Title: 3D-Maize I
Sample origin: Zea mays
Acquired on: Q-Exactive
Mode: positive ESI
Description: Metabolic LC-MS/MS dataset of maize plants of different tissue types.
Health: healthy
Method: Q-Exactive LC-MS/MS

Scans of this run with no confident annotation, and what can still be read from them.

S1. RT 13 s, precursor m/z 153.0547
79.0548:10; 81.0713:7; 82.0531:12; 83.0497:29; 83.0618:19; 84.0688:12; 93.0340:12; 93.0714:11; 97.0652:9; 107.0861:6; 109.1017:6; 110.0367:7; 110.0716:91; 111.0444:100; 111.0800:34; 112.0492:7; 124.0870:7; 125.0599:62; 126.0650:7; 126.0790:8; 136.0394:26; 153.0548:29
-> Ion C8H9O3+, likely [M+H]+ of C8H8O3; structure open.

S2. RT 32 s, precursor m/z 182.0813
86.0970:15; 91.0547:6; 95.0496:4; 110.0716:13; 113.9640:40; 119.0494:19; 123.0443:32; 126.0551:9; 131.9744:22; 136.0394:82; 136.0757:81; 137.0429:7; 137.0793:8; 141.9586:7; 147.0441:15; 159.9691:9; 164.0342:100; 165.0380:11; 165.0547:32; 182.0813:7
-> The ion is C9H12NO3+. Confidence 1.00.
Assigned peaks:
  m/z 182.0813 C9H12NO3+ precursor
  m/z 165.0547 C9H9O3+ (NH3 lost)
  m/z 147.0441 C9H7O2+ (H2O + NH3 lost)
  m/z 136.0757 C8H10NO+ (CH2O2 lost)
  m/z 136.0394 C7H6NO2+ (C2H6O lost)
  m/z 126.0551 C6H8NO2+ (C3H4O lost)
  m/z 123.0443 C7H7O2+ (C2H5NO lost)
  m/z 119.0494 C8H7O+ (CH5NO2 lost)
  m/z 95.0496 C6H7O+ (C3H5NO2 lost)
  m/z 91.0547 C7H7+ (C2H5NO3 lost)

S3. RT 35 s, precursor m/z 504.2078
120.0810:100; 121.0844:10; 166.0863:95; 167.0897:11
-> Best ion formula, uncertain: C22H34NO12+. Confidence 0.77.
Assigned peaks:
  m/z 166.0863 C9H12NO2+
  m/z 120.0810 C8H10N+

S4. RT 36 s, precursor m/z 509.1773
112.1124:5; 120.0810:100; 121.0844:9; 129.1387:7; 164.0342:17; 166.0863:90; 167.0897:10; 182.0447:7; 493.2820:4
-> Small ions: 129.1387 C7H17N2+, 120.0810 C8H10N+, 112.1124 C7H14N+. Candidate ion formulas, none certain: C24H33N2O6S2+ 0.11. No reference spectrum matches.

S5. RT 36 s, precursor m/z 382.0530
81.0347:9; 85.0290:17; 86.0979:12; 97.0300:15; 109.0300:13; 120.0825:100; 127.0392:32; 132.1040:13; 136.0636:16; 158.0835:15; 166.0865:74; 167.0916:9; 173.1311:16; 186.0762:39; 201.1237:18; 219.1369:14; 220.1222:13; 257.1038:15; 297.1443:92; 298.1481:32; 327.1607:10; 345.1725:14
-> Small ions: 127.0392 C6H7O3+, 85.0290 C4H5O2+. No confident formula. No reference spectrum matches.

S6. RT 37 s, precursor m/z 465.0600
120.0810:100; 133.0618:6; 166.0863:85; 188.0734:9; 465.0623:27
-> Small ions: 120.0810 C8H10N+. No confident formula. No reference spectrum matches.

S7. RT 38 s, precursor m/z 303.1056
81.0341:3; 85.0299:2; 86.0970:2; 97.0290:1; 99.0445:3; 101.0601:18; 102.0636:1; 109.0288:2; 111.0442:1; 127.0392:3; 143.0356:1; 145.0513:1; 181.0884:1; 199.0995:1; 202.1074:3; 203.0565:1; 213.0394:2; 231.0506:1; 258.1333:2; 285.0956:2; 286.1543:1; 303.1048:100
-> Precursor loses H2O to 285.0956. Small ions: 145.0513 C7H5N4+, 127.0392 C6H7O3+, 111.0442 C6H7O2+, 109.0288 C6H5O2+, 101.0601 C5H9O2+, 99.0445 C5H7O2+, 97.0290 C5H5O2+, 86.0970 C5H12N+, 81.0341 C5H5O+. No confident formula. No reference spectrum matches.

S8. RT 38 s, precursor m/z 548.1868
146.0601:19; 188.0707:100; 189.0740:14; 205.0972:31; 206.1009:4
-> No confident formula. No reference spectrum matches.

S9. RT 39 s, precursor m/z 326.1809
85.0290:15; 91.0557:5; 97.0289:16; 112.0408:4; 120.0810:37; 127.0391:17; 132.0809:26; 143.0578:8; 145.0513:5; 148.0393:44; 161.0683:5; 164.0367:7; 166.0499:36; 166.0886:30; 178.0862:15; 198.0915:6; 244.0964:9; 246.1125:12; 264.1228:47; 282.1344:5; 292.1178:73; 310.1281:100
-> Best ion formula, uncertain: C13H28NO8+. This spectrum alone may not be enough to confirm it.

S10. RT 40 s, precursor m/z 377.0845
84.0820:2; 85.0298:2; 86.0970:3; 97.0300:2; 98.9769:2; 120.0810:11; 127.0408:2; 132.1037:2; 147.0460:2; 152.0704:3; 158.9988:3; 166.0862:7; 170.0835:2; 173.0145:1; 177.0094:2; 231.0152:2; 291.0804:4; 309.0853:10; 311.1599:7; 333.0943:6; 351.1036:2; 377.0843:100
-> Precursor loses CO2 to 333.0943. Small ions: 120.0810 C8H10N+, 86.0970 C5H12N+. No confident formula. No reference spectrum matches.

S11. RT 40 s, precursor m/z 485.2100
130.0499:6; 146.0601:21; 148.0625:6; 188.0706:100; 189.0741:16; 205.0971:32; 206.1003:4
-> Best ion formula, uncertain: C20H34N2NaO10+. This ion alone may not settle the call. Confidence 0.59.
Assigned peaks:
  m/z 205.0971 C11H13N2O2+
  m/z 188.0706 C11H10NO2+
  m/z 146.0601 C9H8NO+
  m/z 130.0499 C5H8NO3+

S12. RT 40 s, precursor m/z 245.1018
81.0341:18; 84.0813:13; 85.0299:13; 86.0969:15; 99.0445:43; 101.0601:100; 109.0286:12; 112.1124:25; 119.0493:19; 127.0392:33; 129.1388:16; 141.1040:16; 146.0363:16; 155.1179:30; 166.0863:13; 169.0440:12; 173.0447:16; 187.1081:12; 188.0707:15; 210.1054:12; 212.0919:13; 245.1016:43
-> Precursor loses C6H10O4 to 99.0445. Small ions: 127.0392 C6H7O3+, 109.0286 C6H5O2+, 101.0601 C5H9O2+, 99.0445 C5H7O2+, 86.0969 C5H12N+, 84.0813 C5H10N+, 81.0341 C5H5O+. No confident formula. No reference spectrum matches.

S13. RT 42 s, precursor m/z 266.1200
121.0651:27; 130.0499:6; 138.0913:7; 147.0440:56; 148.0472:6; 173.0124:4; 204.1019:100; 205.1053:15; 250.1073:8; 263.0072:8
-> Ion C14H20NO2S+, likely [M]+ of C14H20NO2S; structure open. Confidence 0.83.
Assigned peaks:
  m/z 204.1019 C12H14NO2+ (C2H6S lost)
  m/z 147.0440 C9H7O2+ (C5H13NS lost)
  m/z 138.0913 C8H12NO+ (C6H8OS lost)
  m/z 121.0651 C8H9O+ (C6H11NOS lost)
Structure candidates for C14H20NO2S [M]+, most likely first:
  C[S+](C)CCCNC(=O)C=Cc1ccc(O)cc1 (in silico): 24%
  none of these: 76%

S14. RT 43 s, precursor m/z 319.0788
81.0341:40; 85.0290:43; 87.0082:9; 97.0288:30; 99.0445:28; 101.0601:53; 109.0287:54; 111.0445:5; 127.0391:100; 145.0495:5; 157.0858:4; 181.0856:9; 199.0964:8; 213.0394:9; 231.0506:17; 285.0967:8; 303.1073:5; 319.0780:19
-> Best ion formula, uncertain: C14H16NaO7+. This ion alone may not settle the call. Confidence 0.80.
Assigned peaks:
  m/z 319.0780 C14H16NaO7+ precursor
  m/z 231.0506 C9H11O7+ (C5H5Na lost)
  m/z 213.0394 C9H9O6+ (C5H7NaO lost)
  m/z 199.0964 C10H15O4+ (C4HNaO3 lost)
  m/z 181.0856 C10H13O3+ (C4H3NaO4 lost)
  m/z 157.0858 C8H13O3+ (C6H3NaO4 lost)
  m/z 145.0495 C6H9O4+ (C8H7NaO3 lost)
  m/z 127.0391 C6H7O3+ (C8H9NaO4 lost)
  m/z 111.0445 C6H7O2+
  m/z 109.0287 C6H5O2+
  m/z 101.0601 C5H9O2+
  m/z 99.0445 C5H7O2+
  m/z 97.0288 C5H5O2+
  m/z 87.0082 C3H3O3+
  m/z 85.0290 C4H5O2+
  m/z 81.0341 C5H5O+

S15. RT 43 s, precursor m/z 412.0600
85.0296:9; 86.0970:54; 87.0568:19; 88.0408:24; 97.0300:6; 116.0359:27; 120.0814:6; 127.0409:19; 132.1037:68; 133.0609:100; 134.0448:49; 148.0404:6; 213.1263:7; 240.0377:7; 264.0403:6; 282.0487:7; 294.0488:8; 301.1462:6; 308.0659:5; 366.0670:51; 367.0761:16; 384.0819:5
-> Small ions: 120.0814 C8H10N+, 86.0970 C5H12N+. No confident formula. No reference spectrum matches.
